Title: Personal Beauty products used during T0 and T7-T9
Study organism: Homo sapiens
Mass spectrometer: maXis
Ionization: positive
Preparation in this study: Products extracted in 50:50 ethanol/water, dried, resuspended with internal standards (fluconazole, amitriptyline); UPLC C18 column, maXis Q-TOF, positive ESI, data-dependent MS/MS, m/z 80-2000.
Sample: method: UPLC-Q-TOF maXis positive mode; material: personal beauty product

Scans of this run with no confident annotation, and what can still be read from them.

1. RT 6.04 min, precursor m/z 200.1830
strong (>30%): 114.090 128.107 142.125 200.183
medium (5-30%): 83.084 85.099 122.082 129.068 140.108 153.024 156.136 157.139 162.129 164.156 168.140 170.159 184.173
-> No confident formula. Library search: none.

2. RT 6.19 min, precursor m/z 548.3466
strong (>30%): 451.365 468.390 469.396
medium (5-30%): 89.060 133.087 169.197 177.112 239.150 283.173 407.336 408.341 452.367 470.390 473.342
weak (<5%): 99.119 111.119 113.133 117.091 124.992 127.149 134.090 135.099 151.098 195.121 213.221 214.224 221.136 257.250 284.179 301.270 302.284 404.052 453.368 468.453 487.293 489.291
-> Tentative composition C24H54NO10S+.

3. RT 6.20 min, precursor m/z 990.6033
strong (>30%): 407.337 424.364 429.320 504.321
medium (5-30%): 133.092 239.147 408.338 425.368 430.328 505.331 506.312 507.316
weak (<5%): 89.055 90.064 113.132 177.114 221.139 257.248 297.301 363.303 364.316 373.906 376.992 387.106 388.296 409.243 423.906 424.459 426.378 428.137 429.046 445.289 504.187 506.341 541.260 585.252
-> Tentative composition C44H96NO18S2+. Another ion of the same compound would help confirm this. Confidence 0.68.
Annotated peaks: 424.364 = C26H50NOS+; 363.303 = C27H39+
